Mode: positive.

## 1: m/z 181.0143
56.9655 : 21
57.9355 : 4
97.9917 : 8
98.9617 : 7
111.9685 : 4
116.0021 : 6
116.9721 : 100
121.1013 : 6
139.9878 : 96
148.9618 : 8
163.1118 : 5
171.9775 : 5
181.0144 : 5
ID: Reads as inorganic or metal-containing ion. (p = 0.80). Retention 6.5 min.

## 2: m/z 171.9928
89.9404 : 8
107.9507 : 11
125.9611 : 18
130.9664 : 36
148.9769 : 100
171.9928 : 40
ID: Reads as inorganic or metal-containing ion. (p = 0.80). Retention 6.6 min.

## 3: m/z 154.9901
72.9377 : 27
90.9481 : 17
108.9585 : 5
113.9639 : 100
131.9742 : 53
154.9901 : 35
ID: Reads as inorganic or metal-containing ion. (p = 0.80). Retention 6.5 min.

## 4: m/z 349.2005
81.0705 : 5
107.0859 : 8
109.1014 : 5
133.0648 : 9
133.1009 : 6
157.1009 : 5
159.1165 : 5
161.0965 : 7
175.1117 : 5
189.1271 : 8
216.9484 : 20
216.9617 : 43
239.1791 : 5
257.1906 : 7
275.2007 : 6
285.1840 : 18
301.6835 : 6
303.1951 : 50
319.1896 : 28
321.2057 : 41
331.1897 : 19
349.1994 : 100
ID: Mass differences fit H2O to 331.1897, CO to 321.2057, CH2O2 to 303.1951, C2H2O3 to 275.2007. Fragments with one fitting formula: 109.1014 C8H13+, 107.0859 C8H11+, 81.0705 C6H9+. Formula: undetermined. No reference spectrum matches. Retention 6.6 min.

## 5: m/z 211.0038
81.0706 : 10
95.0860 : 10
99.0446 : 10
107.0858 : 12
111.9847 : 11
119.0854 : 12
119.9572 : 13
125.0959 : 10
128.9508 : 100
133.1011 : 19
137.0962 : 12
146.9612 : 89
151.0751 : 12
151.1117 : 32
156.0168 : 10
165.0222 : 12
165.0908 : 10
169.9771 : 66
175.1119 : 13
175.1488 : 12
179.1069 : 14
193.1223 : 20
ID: Probably not a sample metabolite as such: iron adduct ion, FeC6H9N3O2+. (p = 0.72). Retention 6.6 min.

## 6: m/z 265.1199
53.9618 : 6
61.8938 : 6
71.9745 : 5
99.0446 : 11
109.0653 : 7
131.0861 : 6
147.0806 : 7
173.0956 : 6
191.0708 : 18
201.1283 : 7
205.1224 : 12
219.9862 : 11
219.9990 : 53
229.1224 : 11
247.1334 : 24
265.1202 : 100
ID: Ion formula C13H22KO3+; adduct and structure open. Another ion of the same compound would help confirm this. Retention 6.4 min.

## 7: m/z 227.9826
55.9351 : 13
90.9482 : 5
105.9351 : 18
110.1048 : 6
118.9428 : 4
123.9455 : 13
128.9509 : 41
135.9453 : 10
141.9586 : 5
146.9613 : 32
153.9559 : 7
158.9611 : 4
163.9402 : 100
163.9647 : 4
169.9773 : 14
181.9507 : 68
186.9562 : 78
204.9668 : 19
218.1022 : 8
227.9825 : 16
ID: Reads as inorganic or metal-containing ion. (p = 0.80). Retention 6.4 min.

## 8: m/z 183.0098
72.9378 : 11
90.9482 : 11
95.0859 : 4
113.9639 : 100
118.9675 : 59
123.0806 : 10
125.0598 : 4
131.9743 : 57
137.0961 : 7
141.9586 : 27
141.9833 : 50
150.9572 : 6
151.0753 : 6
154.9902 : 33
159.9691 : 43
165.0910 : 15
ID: Reads as inorganic or metal-containing ion. (p = 0.80). Retention 6.2 min.

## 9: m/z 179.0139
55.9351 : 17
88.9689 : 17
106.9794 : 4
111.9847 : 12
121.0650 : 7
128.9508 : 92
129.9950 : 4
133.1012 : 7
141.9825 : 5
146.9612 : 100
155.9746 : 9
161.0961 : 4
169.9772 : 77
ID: Reads as inorganic or metal-containing ion. (p = 0.80). Retention 6.2 min.

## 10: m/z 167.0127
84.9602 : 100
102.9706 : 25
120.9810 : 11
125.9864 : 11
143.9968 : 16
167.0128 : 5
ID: Reads as inorganic or metal-containing ion. (p = 0.80). Retention 6.4 min.

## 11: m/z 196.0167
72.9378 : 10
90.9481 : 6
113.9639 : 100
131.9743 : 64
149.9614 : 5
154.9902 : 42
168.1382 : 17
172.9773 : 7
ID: Reads as inorganic or metal-containing ion. (p = 0.80). Retention 6.2 min.

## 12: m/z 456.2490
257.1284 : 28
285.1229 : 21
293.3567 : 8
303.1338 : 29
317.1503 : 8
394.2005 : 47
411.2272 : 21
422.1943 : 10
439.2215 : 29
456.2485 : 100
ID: Ion formula C25H34N3O5+; adduct and structure open. Retention 6.2 min.

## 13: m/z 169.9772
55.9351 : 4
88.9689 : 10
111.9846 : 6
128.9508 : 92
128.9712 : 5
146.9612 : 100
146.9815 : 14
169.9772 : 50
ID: Reads as inorganic or metal-containing ion. (p = 0.80). Retention 6.5 min.

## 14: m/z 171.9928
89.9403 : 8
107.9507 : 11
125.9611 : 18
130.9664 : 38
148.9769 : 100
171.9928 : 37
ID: Reads as inorganic or metal-containing ion. (p = 0.80). Retention 6.2 min.

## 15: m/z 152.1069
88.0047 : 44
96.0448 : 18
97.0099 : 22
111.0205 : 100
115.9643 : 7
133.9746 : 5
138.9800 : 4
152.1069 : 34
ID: C9H14NO+; most likely C9H13NO as [M+H]+. No structure assigned. Some main peaks are unassigned, so the spectrum may be mixed. Retention 6.6 min.

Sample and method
Source given for the study: environmental samples
Run details: method: laboratory 8; material: algae extract; extract: PPL solid-phase extraction
Study: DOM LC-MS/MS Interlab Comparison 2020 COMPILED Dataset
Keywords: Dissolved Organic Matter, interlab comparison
